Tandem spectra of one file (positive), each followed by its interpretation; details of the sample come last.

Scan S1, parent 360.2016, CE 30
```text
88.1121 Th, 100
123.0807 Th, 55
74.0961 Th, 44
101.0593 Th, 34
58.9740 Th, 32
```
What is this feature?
Best ion formula, uncertain: C17H30NO7+. The spectrum may be mixed. Elutes at 28.7 min.
Candidates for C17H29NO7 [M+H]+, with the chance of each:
- CC(=O)NC1C(OCCCCC(=O)O)OC(COC(C)=O)C(C)C1C: 11%
- not listed: 89%
Peak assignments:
- 74.0961 C4H12N+
- 88.1121 C5H14N+
- 101.0593 C5H9O2+
- 123.0807 C8H11O+

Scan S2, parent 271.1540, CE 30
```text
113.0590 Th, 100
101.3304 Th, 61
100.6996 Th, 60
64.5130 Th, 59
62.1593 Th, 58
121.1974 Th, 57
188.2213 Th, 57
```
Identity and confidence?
Best ion formula, uncertain: C14H23O5+. Another ion of the same compound would help confirm this. Some main peaks are unassigned, so the spectrum may be mixed. The spectrum may be mixed. Elutes at 28.7 min.

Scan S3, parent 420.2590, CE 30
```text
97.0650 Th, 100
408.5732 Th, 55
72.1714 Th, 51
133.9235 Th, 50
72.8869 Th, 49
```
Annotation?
Best ion formula, uncertain: C20H38NO8+. Some main peaks are unassigned, so the spectrum may be mixed. Elutes at 28.7 min.

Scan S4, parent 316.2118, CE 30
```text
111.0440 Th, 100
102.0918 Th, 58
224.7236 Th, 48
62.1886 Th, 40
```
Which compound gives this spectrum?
Best ion formula, uncertain: C16H30NO5+. A better scan would help confirm this. The spectrum may be mixed. Elutes at 28.7 min.
Peak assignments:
- 102.0918 C5H12NO+
- 111.0440 C6H7O2+

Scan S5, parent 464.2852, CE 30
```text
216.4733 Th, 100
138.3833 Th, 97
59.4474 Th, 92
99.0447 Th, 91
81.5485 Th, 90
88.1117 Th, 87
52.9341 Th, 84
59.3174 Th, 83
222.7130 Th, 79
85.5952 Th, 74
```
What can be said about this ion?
Best ion formula, uncertain: C22H42NO9+. A better scan would help confirm this. Some main peaks are unassigned, so the spectrum may be mixed. Elutes at 28.7 min.

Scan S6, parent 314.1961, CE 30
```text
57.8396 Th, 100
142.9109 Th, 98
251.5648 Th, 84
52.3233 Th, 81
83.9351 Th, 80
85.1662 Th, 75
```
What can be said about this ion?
Best ion formula, uncertain: C16H28NO5+. Another ion of the same compound would help confirm this. Some main peaks are unassigned, so the spectrum may be mixed. Elutes at 28.7 min.

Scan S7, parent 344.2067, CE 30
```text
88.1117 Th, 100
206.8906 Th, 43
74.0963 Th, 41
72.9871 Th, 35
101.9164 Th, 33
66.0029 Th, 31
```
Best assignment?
Best ion formula, uncertain: C17H30NO6+. A better scan would help confirm this. Some main peaks are unassigned, so the spectrum may be mixed. Elutes at 28.7 min.

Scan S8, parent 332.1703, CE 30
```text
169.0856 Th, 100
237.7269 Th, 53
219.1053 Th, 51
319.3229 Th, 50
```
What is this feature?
Best ion formula, uncertain: C15H26NO7+. Some main peaks are unassigned, so the spectrum may be mixed. The spectrum may be mixed. Elutes at 28.7 min.

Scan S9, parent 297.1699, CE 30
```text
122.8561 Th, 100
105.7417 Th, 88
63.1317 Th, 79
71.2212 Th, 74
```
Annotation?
Best ion formula, uncertain: C16H25O5+. Another ion of the same compound would help confirm this. Some main peaks are unassigned, so the spectrum may be mixed. The spectrum may be mixed. Elutes at 28.7 min.

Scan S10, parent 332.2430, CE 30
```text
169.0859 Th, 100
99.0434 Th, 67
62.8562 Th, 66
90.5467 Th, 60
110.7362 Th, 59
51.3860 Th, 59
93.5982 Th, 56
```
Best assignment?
Best ion formula, uncertain: C17H34NO5+. A better scan would help confirm this. Some main peaks are unassigned, so the spectrum may be mixed. The spectrum may be mixed. Elutes at 28.7 min.

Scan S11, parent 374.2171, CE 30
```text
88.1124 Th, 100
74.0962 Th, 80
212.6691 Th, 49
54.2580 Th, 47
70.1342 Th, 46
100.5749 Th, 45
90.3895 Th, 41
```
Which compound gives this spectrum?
Best ion formula, uncertain: C18H32NO7+. A better scan would help confirm this. Some main peaks are unassigned, so the spectrum may be mixed. The spectrum may be mixed. Elutes at 28.7 min.

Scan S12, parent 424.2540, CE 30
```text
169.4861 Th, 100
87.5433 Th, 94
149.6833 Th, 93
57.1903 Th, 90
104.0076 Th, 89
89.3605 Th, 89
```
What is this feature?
Best ion formula, uncertain: C19H38NO9+. Another ion of the same compound would help confirm this. Some main peaks are unassigned, so the spectrum may be mixed. Elutes at 28.7 min.

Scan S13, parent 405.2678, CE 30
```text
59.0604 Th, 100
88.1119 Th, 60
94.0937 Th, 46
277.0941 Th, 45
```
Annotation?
Best ion formula, uncertain: C20H38NO7+. What was isolated is the M+1 isotope of that ion. Elutes at 28.7 min.

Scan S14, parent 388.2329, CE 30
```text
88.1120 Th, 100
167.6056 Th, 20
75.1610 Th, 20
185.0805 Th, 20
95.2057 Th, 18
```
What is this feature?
Best ion formula, uncertain: C19H34NO7+. A better scan would help confirm this. The spectrum may be mixed. Elutes at 28.7 min.
Peak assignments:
- 88.1120 C5H14N+
- 185.0805 C9H13O4+

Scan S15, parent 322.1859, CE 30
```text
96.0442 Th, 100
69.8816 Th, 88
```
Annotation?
Best ion formula, uncertain: C14H28NO7+. A better scan would help confirm this. Elutes at 28.7 min.
Candidates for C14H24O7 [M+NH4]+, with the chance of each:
- OCC(COCC1CO1)(COCC1CO1)COCC1CO1: 11%
- not listed: 89%
Peak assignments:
- 96.0442 C5H6NO+

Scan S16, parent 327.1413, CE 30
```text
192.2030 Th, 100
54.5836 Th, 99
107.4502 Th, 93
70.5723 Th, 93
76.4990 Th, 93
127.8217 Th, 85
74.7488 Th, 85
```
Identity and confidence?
Best ion formula, uncertain: C14H24NaO7+. Another ion of the same compound would help confirm this. Some main peaks are unassigned, so the spectrum may be mixed. The spectrum may be mixed. Elutes at 28.7 min.

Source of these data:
Sample origin: Caenorhabditis elegans
Acquired on: Thermo Orbitrap ID-X Tribrid
Study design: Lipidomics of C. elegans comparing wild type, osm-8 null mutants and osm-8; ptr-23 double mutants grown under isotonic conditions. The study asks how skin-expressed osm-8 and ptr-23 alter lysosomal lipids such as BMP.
This injection: time: day 1 adult; medium: NGM plates with OP50, 51 mM NaCl; genotype: osm-8(dr170) ptr-23(dr180) double mutant; material: whole worms (day 1 adults); method: positive mode lipidomics, C18
Study: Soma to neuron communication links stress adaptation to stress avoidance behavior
